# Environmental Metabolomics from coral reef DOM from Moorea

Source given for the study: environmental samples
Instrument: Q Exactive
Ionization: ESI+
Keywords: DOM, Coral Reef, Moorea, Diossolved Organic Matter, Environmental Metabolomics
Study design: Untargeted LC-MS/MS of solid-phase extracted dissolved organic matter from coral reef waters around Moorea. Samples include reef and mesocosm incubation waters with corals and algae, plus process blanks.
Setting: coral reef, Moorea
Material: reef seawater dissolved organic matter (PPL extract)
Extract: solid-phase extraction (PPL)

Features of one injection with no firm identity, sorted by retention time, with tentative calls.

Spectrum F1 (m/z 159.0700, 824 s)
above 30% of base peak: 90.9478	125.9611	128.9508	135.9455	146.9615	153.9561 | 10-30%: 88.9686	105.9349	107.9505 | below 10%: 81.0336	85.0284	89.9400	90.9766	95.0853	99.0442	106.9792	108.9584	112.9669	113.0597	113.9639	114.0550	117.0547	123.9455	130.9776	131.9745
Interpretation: Reads as inorganic or metal-containing ion. Confidence 0.80.

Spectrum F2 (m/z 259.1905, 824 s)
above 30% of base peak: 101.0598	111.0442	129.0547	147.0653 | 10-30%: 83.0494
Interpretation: [M+H]+ of C14H26O4; probably Mono(2-ethylhexyl) adipate, CCCCC(CC)COC(=O)CCCCC(=O)O or a near isomer. Confidence 0.82.
Structure candidates for C14H26O4 [M+H]+, most likely first: 26% Mono(2-ethylhexyl) adipate, CCCCC(CC)COC(=O)CCCCC(=O)O | 4% Diisobutyl adipate, CC(C)COC(=O)CCCCC(=O)OCC(C)C | 70% something else
Peak assignments: 83.0494 C5H7O+ | 101.0598 C5H9O2+ | 111.0442 C6H7O2+ | 129.0547 C6H9O3+ | 147.0653 C6H11O4+

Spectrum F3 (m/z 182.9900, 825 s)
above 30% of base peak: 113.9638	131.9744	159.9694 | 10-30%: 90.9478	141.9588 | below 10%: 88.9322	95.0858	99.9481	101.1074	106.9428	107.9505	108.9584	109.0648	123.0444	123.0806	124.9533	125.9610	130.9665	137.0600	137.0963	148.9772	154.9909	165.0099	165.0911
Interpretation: Reads as inorganic or metal-containing ion. Confidence 0.80.

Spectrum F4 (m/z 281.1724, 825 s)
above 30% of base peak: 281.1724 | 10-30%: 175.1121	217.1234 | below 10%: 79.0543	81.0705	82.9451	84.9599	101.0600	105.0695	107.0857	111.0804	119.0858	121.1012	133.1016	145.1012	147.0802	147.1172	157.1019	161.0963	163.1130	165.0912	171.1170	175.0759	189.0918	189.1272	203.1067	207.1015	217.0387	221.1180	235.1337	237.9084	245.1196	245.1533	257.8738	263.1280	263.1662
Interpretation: Composition C14H26NaO4+; not identified further. This ion alone may not settle the call.

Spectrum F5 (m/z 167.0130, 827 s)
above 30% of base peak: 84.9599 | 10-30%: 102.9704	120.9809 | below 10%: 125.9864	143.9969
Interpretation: Reads as inorganic or metal-containing ion. Confidence 0.80.

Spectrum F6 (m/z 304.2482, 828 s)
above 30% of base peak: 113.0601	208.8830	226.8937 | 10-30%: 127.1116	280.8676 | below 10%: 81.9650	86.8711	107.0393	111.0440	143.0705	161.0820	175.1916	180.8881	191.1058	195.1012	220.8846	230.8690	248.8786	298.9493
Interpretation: Fragments with one fitting formula: 161.0820 C8H9N4+, 127.1116 C8H15O+.

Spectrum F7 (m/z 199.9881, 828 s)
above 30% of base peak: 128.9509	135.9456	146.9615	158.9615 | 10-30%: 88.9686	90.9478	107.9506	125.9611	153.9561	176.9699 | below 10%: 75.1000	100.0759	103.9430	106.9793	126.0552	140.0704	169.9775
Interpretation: Reads as inorganic or metal-containing ion. Confidence 0.80.

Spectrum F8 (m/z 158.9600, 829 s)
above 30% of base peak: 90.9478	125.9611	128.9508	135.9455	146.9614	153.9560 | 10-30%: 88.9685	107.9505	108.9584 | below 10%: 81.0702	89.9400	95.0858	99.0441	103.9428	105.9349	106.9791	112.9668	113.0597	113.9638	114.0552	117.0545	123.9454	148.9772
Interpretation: Reads as inorganic or metal-containing ion. Confidence 0.80.

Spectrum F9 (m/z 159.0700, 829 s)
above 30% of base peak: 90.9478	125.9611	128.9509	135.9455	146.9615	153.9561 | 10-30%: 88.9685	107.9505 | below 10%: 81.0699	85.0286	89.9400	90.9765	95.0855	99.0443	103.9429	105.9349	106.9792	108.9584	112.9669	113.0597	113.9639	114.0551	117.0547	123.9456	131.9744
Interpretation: Reads as inorganic or metal-containing ion. A better scan would help confirm this. Confidence 0.78.

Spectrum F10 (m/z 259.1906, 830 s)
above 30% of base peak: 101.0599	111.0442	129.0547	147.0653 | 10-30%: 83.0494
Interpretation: [M+H]+ of C14H26O4; probably Mono(2-ethylhexyl) adipate, CCCCC(CC)COC(=O)CCCCC(=O)O or a near isomer. Confidence 0.82.
Structure candidates for C14H26O4 [M+H]+, most likely first: 26% Mono(2-ethylhexyl) adipate, CCCCC(CC)COC(=O)CCCCC(=O)O | 4% Diisobutyl adipate, CC(C)COC(=O)CCCCC(=O)OCC(C)C | 70% something else
Peak assignments: 83.0494 C5H7O+ | 101.0599 C5H9O2+ | 111.0442 C6H7O2+ | 129.0547 C6H9O3+ | 147.0653 C6H11O4+

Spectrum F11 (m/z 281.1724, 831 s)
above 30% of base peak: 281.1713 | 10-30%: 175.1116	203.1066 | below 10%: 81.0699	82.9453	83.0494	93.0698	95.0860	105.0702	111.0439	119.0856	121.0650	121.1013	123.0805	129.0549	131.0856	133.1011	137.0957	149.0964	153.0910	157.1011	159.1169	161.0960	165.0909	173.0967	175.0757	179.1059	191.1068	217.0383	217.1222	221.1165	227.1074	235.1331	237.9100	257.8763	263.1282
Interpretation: Composition C14H26NaO4+; not identified further. Class: Fatty Acyls. This ion alone may not settle the call. Confidence 0.98.
Peak assignments: 81.0699 C6H9+ | 83.0494 C5H7O+ | 93.0698 C7H9+ | 95.0860 C7H11+ | 105.0702 C8H9+ | 111.0439 C6H7O2+ | 119.0856 C9H11+ | 121.0650 C8H9O+ | 121.1013 C9H13+ | 123.0805 C8H11O+ | 129.0549 C6H9O3+ | 131.0856 C10H11+ | 133.1011 C10H13+ | 137.0957 C9H13O+ | 149.0964 C10H13O+ | 153.0910 C9H13O2+ | 157.1011 C12H13+ | 159.1169 C12H15+ | 161.0960 C11H13O+ | 175.1116 C12H15O+ | 179.1059 C11H15O2+ | 281.1713 precursor

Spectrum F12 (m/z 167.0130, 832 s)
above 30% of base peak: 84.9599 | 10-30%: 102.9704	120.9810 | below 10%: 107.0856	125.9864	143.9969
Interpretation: Reads as inorganic or metal-containing ion. Confidence 0.80.

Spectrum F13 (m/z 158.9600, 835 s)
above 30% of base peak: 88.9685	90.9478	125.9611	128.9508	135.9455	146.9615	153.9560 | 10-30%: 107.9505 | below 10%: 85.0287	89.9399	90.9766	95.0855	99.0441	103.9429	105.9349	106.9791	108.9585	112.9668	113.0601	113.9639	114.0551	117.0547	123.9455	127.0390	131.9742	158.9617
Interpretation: Reads as inorganic or metal-containing ion. Confidence 0.80.

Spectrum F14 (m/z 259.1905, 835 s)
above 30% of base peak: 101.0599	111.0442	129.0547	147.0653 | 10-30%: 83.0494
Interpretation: [M+H]+ of C14H26O4; probably Mono(2-ethylhexyl) adipate, CCCCC(CC)COC(=O)CCCCC(=O)O or a near isomer. Class: Fatty Acyls. Confidence 0.82.
Structure candidates for C14H26O4 [M+H]+, most likely first: 26% Mono(2-ethylhexyl) adipate, CCCCC(CC)COC(=O)CCCCC(=O)O | 4% Diisobutyl adipate, CC(C)COC(=O)CCCCC(=O)OCC(C)C | 70% something else
Peak assignments: 83.0494 C5H7O+ | 101.0599 C5H9O2+ | 111.0442 C6H7O2+ | 129.0547 C6H9O3+ | 147.0653 C6H11O4+

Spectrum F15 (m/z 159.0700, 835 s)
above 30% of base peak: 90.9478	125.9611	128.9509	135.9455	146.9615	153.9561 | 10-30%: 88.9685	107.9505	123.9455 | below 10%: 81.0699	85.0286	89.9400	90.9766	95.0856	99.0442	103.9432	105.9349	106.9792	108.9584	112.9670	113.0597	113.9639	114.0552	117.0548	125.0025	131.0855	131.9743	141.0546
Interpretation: Reads as inorganic or metal-containing ion. A better scan would help confirm this. Confidence 0.78.
